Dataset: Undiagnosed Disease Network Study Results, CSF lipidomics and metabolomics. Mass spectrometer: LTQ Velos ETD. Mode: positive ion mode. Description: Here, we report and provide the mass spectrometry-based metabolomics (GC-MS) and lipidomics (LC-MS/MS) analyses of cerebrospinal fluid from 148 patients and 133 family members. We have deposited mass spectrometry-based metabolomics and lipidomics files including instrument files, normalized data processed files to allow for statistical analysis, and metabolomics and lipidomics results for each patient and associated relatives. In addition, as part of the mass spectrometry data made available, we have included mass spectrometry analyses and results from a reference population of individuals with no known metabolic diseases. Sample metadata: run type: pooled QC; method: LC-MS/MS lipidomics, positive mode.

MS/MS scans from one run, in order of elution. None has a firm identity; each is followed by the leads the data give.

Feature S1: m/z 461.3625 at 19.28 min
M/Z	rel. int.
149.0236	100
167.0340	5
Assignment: C29H49O4+; most likely C29H48O4 as [M+H]+. No structure assigned. Class: Benzene and substituted derivatives. Estimated probability 0.97.
Fragment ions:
- 149.0236 C8H5O3+
- 167.0340 C8H7O4+
Structure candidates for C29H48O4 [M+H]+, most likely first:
- 1-O-decyl 2-O-undecyl benzene-1,2-dicarboxylate, CCCCCCCCCCCOC(=O)c1ccccc1C(=O)OCCCCCCCCCC 0.25
- 2-henicosoxycarbonylbenzoic acid, CCCCCCCCCCCCCCCCCCCCCOC(=O)c1ccccc1C(=O)O 0.20
- not listed 0.55

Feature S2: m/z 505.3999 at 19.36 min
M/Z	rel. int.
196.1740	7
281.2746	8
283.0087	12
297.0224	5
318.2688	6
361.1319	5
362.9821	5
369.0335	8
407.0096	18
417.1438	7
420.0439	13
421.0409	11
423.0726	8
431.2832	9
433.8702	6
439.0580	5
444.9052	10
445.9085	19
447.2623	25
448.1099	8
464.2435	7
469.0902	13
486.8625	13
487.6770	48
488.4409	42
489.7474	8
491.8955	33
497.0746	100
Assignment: Ion formula probably C30H53N2O4+. A better scan would help confirm this.

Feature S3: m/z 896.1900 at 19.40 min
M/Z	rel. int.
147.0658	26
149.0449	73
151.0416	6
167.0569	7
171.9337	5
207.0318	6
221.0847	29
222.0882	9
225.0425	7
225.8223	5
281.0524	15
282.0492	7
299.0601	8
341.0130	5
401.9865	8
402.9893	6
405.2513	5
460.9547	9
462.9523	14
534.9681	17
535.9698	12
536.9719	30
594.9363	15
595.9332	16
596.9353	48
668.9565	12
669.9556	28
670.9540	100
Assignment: Small ions: 167.0569 C6H7N4O2+, 149.0449 C5H9O5+, 147.0658 C6H11O4+.

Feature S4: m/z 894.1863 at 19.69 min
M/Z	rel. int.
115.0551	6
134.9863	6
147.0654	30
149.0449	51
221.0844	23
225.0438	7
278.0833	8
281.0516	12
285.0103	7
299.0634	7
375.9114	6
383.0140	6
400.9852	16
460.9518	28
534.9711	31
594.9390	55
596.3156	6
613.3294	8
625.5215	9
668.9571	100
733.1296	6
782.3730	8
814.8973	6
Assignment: Small ions: 149.0449 C5H9O5+, 147.0654 C6H11O4+.

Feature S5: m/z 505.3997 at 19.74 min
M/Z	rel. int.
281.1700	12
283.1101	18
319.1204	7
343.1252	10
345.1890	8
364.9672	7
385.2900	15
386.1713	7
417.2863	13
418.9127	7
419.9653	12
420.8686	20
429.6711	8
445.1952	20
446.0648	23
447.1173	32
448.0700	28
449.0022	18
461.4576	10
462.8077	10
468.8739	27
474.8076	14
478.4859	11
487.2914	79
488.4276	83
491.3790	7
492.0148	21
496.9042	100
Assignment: Ion formula probably C30H53N2O4+. A better scan would help confirm this.

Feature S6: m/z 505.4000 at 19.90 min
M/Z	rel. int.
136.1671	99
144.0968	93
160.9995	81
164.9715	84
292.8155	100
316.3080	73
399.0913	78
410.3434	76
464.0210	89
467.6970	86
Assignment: Ion formula probably C30H53N2O4+. A better scan would help confirm this.

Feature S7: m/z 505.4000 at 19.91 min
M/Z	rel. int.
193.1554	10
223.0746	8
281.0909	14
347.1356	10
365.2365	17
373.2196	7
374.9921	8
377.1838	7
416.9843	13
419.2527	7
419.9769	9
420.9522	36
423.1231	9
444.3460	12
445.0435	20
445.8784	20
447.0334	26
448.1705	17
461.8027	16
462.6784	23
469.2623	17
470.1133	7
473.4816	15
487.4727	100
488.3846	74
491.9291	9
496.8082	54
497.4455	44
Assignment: Ion formula probably C30H53N2O4+. A better scan would help confirm this.

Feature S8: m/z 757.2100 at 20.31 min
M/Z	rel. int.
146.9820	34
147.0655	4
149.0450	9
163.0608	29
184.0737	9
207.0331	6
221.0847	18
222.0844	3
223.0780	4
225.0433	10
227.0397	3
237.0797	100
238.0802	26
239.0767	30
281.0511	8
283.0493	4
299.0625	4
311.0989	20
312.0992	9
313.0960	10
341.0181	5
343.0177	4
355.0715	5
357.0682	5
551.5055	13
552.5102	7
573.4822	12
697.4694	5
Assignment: Small ions: 163.0608 C6H11O5+, 149.0450 C5H9O5+. Often a marker: 163.0608 (hexose oxonium); isomers are possible.

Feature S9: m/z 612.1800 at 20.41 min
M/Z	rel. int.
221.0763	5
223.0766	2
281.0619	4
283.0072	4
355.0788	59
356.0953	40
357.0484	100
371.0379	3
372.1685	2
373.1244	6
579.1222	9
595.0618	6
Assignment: Reads as siloxane background ion. A better scan would help confirm this. Estimated probability 0.92.

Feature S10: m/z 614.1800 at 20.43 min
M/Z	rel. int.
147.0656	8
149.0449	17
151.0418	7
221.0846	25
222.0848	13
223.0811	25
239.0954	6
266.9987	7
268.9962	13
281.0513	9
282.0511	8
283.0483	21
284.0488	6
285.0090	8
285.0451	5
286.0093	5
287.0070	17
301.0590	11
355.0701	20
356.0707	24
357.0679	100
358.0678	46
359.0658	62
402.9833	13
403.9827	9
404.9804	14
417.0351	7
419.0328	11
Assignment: Small ions: 149.0449 C5H9O5+, 147.0656 C6H11O4+.

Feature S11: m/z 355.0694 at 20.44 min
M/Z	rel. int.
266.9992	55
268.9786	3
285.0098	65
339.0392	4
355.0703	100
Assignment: Reads as siloxane background ion. Estimated probability 0.95.

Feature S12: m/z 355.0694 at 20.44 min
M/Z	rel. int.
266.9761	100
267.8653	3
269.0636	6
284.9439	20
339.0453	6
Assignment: Reads as siloxane background ion. A better scan would help confirm this. Estimated probability 0.93.

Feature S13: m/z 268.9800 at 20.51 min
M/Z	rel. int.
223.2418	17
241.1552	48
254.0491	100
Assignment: Reads as inorganic or metal-containing ion. A better scan would help confirm this. Estimated probability 0.78.

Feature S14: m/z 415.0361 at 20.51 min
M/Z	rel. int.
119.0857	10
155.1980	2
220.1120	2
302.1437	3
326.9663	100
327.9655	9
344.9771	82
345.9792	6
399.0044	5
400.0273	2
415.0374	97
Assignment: Reads as inorganic or metal-containing ion. Estimated probability 0.80.

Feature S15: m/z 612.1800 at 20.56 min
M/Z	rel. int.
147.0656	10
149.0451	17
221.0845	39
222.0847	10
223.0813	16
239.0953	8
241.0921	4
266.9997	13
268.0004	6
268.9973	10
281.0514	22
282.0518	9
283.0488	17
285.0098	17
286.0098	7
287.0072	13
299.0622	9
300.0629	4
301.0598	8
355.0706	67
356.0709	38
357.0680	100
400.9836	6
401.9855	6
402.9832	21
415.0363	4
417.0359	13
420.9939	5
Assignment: Small ions: 149.0451 C5H9O5+, 147.0656 C6H11O4+.

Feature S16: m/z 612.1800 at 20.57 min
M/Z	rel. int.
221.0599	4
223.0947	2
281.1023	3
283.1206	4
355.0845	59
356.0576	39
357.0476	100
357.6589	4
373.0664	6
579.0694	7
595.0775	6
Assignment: Reads as siloxane background ion. A better scan would help confirm this. Estimated probability 0.80.

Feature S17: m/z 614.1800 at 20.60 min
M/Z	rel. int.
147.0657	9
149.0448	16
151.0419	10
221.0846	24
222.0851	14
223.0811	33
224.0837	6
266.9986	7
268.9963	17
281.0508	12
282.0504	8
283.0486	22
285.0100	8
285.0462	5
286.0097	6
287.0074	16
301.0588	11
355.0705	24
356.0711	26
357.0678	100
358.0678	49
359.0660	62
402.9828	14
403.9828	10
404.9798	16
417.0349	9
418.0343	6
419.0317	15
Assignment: Small ions: 149.0448 C5H9O5+, 147.0657 C6H11O4+.

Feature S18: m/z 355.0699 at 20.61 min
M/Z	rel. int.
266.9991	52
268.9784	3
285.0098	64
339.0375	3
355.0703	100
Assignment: Reads as siloxane background ion. Estimated probability 0.95.

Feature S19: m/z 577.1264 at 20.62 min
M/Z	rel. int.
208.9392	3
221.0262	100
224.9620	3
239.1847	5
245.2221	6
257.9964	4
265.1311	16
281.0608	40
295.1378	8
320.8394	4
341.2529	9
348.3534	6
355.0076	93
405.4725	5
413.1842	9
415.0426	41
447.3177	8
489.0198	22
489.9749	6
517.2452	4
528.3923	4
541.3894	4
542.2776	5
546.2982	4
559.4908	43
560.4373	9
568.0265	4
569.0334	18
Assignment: Reads as siloxane background ion. A better scan would help confirm this. Estimated probability 0.92.
